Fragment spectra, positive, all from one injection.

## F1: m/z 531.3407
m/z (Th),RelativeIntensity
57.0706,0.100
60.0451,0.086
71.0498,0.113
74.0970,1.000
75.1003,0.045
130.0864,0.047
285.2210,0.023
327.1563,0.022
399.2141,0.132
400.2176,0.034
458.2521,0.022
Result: Low-mass fragments fit 74.0970 C4H12N+. Tentative formulas, best first: C28H48N2NaO6+ (score 0.13, explains 59%). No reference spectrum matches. RT 9.3 min.

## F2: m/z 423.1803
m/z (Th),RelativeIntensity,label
74.0971,1.000,
159.0443,0.231,C10H7O2+
161.0594,0.256,C10H9O2+
175.0753,0.274,C11H11O2+
189.0912,0.414,C12H13O2+
191.0703,0.265,C11H11O3+
203.1065,0.201,C13H15O2+
204.1146,0.351,C13H16O2+•
319.0957,0.245,
336.0979,0.404,
337.1039,0.268,
352.1308,0.230,C21H20O5+•
353.1383,0.290,C21H21O5+ (C4H6O lost)
363.1217,0.316,
379.1541,0.241,C23H23O5+ (C2H4O lost)
380.1201,0.326,
405.1694,0.284,C25H25O5+ (H2O lost)
423.1788,0.320,precursor
Result: Tentative composition C25H27O6+. Confidence 0.73. RT 9.3 min.

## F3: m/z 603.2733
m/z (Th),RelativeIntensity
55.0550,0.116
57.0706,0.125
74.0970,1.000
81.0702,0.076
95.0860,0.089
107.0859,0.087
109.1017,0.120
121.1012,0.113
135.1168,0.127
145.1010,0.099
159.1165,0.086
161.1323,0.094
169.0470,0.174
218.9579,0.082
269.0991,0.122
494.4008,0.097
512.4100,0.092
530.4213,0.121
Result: Low-mass fragments fit 135.1168 C10H15+, 109.1017 C8H13+, 107.0859 C8H11+, 95.0860 C7H11+, 81.0702 C6H9+, 74.0970 C4H12N+. Formula: undetermined. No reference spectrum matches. RT 9.6 min.

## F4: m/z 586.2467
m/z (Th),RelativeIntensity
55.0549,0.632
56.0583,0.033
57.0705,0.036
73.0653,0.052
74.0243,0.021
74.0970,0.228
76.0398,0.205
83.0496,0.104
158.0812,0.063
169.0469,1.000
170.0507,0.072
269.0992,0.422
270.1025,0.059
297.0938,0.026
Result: Low-mass fragments fit 158.0812 C7H12NO3+, 83.0496 C5H7O+, 76.0398 C2H6NO2+, 74.0970 C4H12N+, 73.0653 C4H9O+. Formula: undetermined. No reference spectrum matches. RT 9.6 min.

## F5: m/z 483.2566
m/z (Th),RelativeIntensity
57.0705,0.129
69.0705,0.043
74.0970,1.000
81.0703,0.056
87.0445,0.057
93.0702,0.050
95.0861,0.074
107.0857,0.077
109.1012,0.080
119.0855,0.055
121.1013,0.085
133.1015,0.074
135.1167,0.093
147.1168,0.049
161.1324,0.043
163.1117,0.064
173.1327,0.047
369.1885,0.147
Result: Low-mass fragments fit 163.1117 C11H15O+, 135.1167 C10H15+, 119.0855 C9H11+, 109.1012 C8H13+, 107.0857 C8H11+, 95.0861 C7H11+, 87.0445 C4H7O2+, 81.0703 C6H9+, 74.0970 C4H12N+. Formula: undetermined. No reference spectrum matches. RT 9.3 min.

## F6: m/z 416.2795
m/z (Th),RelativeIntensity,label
57.0706,0.118,C4H9+
71.0861,0.030,
74.0970,1.000,C4H12N+
75.1003,0.044,
123.1170,0.021,
178.0499,0.140,C9H8NO3+
285.2191,0.021,
Result: Tentative composition C25H38NO4+. Confidence 0.81. RT 9.4 min.

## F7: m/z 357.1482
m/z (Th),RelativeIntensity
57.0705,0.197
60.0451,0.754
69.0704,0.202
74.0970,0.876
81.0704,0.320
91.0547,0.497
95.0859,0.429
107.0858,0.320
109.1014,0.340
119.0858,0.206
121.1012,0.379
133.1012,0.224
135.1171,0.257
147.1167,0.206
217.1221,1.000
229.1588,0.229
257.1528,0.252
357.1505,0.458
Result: Low-mass fragments fit 147.1167 C11H15+, 135.1171 C10H15+, 119.0858 C9H11+, 109.1014 C8H13+, 107.0858 C8H11+, 95.0859 C7H11+, 91.0547 C7H7+, 81.0704 C6H9+, 74.0970 C4H12N+, 69.0704 C5H9+. Commonly read as 91.0547 (benzyl or tropylium), though other structures fit. Formula: undetermined. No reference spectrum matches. RT 9.6 min.

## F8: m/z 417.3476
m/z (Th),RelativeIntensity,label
57.0705,0.199,C4H9+
71.0861,0.159,C5H11+
74.0970,1.000,C4H12N+
75.1001,0.042,
85.1018,0.061,C6H13+
88.0759,0.046,C4H10NO+
95.0858,0.049,C7H11+
109.1011,0.045,C8H13+
123.1172,0.102,C9H15+
133.1009,0.055,
147.0802,0.042,C10H11O+
149.0233,0.082,
149.0958,0.069,C10H13O+
164.1066,0.066,C10H14NO+
206.1180,0.069,C12H16NO2+
285.2214,0.109,C20H29O+
312.3253,0.192,
356.3517,0.166,
Result: Tentative composition C26H45N2O2+. This ion alone may not settle the call. Confidence 0.61. RT 9.2 min.

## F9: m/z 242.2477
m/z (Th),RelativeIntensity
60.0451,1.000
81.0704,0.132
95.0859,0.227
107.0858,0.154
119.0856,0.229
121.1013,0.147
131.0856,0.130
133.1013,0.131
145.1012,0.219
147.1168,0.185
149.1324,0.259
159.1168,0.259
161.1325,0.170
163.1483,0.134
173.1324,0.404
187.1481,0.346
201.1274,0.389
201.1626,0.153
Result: Tentative composition C15H32NO+. Much of the strong signal is not assigned to this ion. RT 9.5 min.

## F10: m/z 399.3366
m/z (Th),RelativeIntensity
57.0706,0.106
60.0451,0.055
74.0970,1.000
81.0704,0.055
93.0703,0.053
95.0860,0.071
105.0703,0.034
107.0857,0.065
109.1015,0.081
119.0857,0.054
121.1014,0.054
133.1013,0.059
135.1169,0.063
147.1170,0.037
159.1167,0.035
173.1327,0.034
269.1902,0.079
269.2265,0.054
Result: Tentative formulas, best first: C26H43N2O+ (score 0.64, explains 86%). Top candidate: [M+H]+ of C26H42N2O. Under C26H43N2O+: main product ions: 269.2265 C20H29+, 269.1902 C19H25O+, 135.1169 C10H15+, 119.0857 C9H11+, 109.1015 C8H13+, 107.0857 C8H11+, 95.0860 C7H11+, 93.0703 C7H9+, 81.0704 C6H9+, 74.0970 C4H12N+, 60.0451 C2H6NO+, 57.0706 C4H9+. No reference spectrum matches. RT 9.6 min.

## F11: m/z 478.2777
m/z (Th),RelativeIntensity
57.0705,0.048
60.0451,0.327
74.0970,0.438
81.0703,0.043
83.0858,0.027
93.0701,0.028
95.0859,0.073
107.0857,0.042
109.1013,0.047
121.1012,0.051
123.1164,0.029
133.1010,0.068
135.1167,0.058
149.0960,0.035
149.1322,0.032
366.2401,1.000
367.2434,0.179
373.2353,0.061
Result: Low-mass fragments fit 135.1167 C10H15+, 95.0859 C7H11+, 74.0970 C4H12N+. Formula: undetermined. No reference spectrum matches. RT 9.3 min.

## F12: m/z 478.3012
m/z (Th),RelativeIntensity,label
57.0705,0.119,C4H9+
69.0704,0.566,C5H9+
73.0653,0.429,C4H9O+
74.0970,1.000,
81.0701,0.084,C6H9+
87.0809,0.910,C5H11O+
88.0840,0.081,
95.0857,0.082,C7H11+
105.0910,0.129,C5H13O2+
109.1012,0.073,C8H13+
119.0704,0.229,C5H11O3+
133.0857,0.388,
159.1375,0.098,C9H19O2+
173.1535,0.096,C10H21O2+
187.1317,0.096,
205.1426,0.122,
219.1584,0.084,
366.2402,0.213,C21H34O5+•
Result: Tentative composition C23H44NO9+. This spectrum alone may not be enough to confirm it. Confidence 0.54. RT 9.3 min.

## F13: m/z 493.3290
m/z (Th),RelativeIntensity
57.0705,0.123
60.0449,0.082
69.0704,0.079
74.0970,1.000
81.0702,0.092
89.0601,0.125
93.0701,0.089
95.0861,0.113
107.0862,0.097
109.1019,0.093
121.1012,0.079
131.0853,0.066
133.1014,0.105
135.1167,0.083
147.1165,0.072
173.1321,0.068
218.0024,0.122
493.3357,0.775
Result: Low-mass fragments fit 135.1167 C10H15+, 109.1019 C8H13+, 107.0862 C8H11+, 95.0861 C7H11+, 93.0701 C7H9+, 89.0601 C4H9O2+, 81.0702 C6H9+, 74.0970 C4H12N+, 69.0704 C5H9+, 60.0449 C2H6NO+. Formula: undetermined. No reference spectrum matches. RT 9.5 min.

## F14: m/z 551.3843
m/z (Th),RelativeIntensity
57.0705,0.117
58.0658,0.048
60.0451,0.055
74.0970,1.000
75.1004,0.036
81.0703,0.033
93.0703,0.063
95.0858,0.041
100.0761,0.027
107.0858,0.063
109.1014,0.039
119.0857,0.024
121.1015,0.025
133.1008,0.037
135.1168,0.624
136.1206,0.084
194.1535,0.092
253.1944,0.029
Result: Low-mass fragments fit 135.1168 C10H15+, 107.0858 C8H11+, 93.0703 C7H9+, 74.0970 C4H12N+. Tentative formulas, best first: C34H51N2O4+ (score 0.41, explains 65%). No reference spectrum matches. RT 9.5 min.

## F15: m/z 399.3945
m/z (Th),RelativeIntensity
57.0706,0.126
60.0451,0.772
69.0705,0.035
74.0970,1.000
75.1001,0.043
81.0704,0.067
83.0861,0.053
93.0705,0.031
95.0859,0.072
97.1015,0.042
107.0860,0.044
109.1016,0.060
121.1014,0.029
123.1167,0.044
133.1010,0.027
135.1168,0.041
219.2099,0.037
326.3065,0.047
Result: Low-mass fragments fit 109.1016 C8H13+, 95.0859 C7H11+, 83.0861 C6H11+, 81.0704 C6H9+, 74.0970 C4H12N+. Formula: undetermined. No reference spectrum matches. RT 9.5 min.

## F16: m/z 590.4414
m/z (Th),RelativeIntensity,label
57.0706,0.133,C4H9+
71.0862,0.061,C5H11+
74.0970,1.000,C4H12N+
75.1003,0.052,
85.1016,0.026,
89.0602,0.120,
121.0650,0.028,
133.0857,0.057,
247.2054,0.023,
Result: Tentative composition C35H60NO6+. Confidence 0.59. RT 9.5 min.

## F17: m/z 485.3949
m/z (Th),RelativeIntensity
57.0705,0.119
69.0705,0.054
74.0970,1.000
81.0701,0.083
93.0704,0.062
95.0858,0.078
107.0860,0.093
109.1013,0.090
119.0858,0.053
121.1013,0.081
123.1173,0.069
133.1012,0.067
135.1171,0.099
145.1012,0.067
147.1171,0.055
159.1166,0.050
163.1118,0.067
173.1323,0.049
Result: Tentative formulas, best first: C27H53N2O5+ (score 0.77, explains 83%). Under C27H53N2O5+: fragments: 173.1323 C13H17+, 163.1118 C11H15O+, 159.1166 C12H15+, 147.1171 C11H15+, 145.1012 C11H13+, 135.1171 C10H15+, 123.1173 C9H15+, 119.0858 C9H11+, 109.1013 C8H13+, 107.0860 C8H11+, 95.0858 C7H11+, 93.0704 C7H9+, 81.0701 C6H9+, 74.0970 C4H12N+, 69.0705 C5H9+, 57.0705 C4H9+. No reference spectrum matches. RT 9.4 min.

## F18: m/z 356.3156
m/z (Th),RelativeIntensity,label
57.0706,0.056,C4H9+
60.0451,1.000,C2H6NO+
74.0970,0.346,C4H12N+
85.1017,0.052,C6H13+
91.0547,0.622,C7H7+
92.0580,0.048,
95.0860,0.038,
131.0492,0.052,
137.0597,0.119,C8H9O2+
167.0855,0.100,
205.1016,0.040,
229.1586,0.173,
238.0987,0.119,
251.1061,0.120,
253.0857,0.168,
261.0909,0.110,
266.0935,0.186,
279.1002,0.046,
Result: Tentative composition C21H42NO3+. Confidence 0.84. RT 9.6 min.

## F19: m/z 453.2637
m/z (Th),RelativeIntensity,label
57.0706,0.128,C4H9+
60.0451,0.157,
74.0970,0.740,
81.0702,0.123,C6H9+
93.0703,0.114,C7H9+
95.0859,0.126,C7H11+
107.0859,0.124,C8H11+
109.1014,0.145,C8H13+
119.0857,0.107,C9H11+
121.1015,0.132,
133.1014,0.410,
147.1166,0.112,C11H15+
161.1323,0.118,C12H17+
171.1164,0.131,C13H15+
231.1377,0.272,C15H19O2+
435.2517,0.448,
436.2550,0.138,
453.2624,1.000,precursor
Result: Tentative composition C28H37O5+. Confidence 0.69. RT 9.2 min.

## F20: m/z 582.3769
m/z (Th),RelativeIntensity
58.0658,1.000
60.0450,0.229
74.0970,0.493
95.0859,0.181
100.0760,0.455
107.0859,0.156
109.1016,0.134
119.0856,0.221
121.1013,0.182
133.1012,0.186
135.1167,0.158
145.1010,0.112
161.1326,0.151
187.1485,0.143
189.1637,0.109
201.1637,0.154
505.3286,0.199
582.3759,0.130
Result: Low-mass fragments fit 161.1326 C12H17+, 135.1167 C10H15+, 119.0856 C9H11+, 109.1016 C8H13+, 107.0859 C8H11+, 100.0760 C5H10NO+, 95.0859 C7H11+, 74.0970 C4H12N+. Formula: undetermined. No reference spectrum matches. RT 9.2 min.

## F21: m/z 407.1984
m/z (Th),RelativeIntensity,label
57.0704,0.036,
74.0971,0.235,
81.0702,0.050,C6H9+
93.0704,0.047,C7H9+
95.0860,0.096,C7H11+
107.0860,0.084,C8H11+
109.1014,0.087,C8H13+
119.0859,0.050,C9H11+
121.1014,0.140,
123.1170,0.050,C9H15+
135.1169,0.098,C10H15+
149.1323,0.047,C11H17+
171.0205,0.096,C8H8ClO2+
177.1639,0.114,C13H21+
199.0156,1.000,C9H8ClO3+
200.0188,0.091,
201.0125,0.317,
213.0309,0.044,C10H10ClO3+
Result: [M+H]+ of C23H31ClO4; a weak lead is Ilicicolin C, CC(=CCc1c(O)c(Cl)c(C)c(C=O)c1O)CCC1(C)C(C)CCC(=O)C1C or something close to it. Likely class: Organooxygen compounds. Confidence 0.58. RT 9.4 min.
Ranked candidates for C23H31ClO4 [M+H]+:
  19% Ilicicolin C, CC(=CCc1c(O)c(Cl)c(C)c(C=O)c1O)CCC1(C)C(C)CCC(=O)C1C
  14% LL-Z1272alpha epoxide, CC(=CCc1c(O)c(Cl)c(C)c(C=O)c1O)CCC=C(C)CCC1OC1(C)C
  10% C=C1CCC(O)C(C)(C)C1CCC(C)=CCc1c(O)c(Cl)c(C)c(C=O)c1O
  9% CC(=CCc1c(O)c(Cl)c(C)c(C=O)c1O)CCC1(C)CCC(C)C(=O)C1C
  48% something else

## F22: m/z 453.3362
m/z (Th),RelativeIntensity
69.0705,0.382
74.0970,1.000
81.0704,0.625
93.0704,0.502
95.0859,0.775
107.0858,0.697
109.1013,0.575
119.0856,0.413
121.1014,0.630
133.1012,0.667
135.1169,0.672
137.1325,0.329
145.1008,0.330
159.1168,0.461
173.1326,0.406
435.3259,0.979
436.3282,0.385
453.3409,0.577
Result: Losses from the precursor: H2O to 435.3259. Low-mass fragments fit 173.1326 C13H17+, 159.1168 C12H15+, 137.1325 C10H17+, 135.1169 C10H15+, 119.0856 C9H11+, 109.1013 C8H13+, 107.0858 C8H11+, 95.0859 C7H11+, 93.0704 C7H9+, 81.0704 C6H9+, 74.0970 C4H12N+. Formula: undetermined. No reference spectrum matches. RT 9.5 min.

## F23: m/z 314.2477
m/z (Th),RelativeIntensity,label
60.0451,0.654,C2H6NO+
81.0705,0.153,C6H9+
95.0859,0.223,C7H11+
105.0702,0.210,C8H9+
109.1014,0.203,C8H13+
133.1013,0.167,
147.0803,0.154,C10H11O+
149.0961,0.364,C10H13O+
159.1167,0.414,C12H15+
173.1324,1.000,C13H17+
174.1358,0.171,
185.1324,0.224,C14H17+
187.1119,0.544,C13H15O+
255.1762,0.171,
255.2085,0.173,
269.1888,0.215,
298.1925,0.651,
299.1984,0.363,
Result: C21H32NO+; most likely C21H31NO as [M+H]+. No structure assigned. Confidence 0.81. RT 9.4 min.
Ranked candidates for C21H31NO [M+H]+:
  7% CC(C)c1ccc2c(c1)CCC1C(C)(CNC=O)CCCC21C
  4% CC(=O)NC1(C)CCCC2(C)c3ccc(C(C)C)cc3CCC12 (in silico)
  89% something else

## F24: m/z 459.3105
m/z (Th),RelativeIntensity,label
69.0704,0.065,C5H9+
74.0970,0.337,
95.0859,0.093,C7H11+
97.0653,0.071,C6H9O+
109.1015,0.282,C8H13+
133.0649,0.114,C9H9O+
135.1167,0.074,C10H15+
147.0804,0.584,C10H11O+
148.0840,0.071,
153.1276,0.062,C10H17O+
159.0804,0.156,C11H11O+
173.0961,0.164,C12H13O+
229.1586,0.840,C16H21O+
230.1620,0.138,
247.1692,0.329,C16H23O2+
257.1533,0.095,C17H21O2+
289.1796,1.000,C18H25O3+
290.1831,0.221,
Result: Tentative composition C28H43O5+. Confidence 0.75. RT 9.4 min.

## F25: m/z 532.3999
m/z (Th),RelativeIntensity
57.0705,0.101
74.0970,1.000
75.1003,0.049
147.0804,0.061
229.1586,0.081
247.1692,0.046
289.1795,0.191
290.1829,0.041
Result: Low-mass fragments fit 147.0804 C10H11O+, 74.0970 C4H12N+. Formula: undetermined. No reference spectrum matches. RT 9.4 min.

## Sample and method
Source given for the study: environmental samples
MS platform: Q Exactive HF
Preparation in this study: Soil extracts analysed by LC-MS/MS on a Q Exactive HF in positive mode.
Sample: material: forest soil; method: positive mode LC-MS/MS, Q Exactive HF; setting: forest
Study: Tuebingen Forest Soil Meta-Metabolome
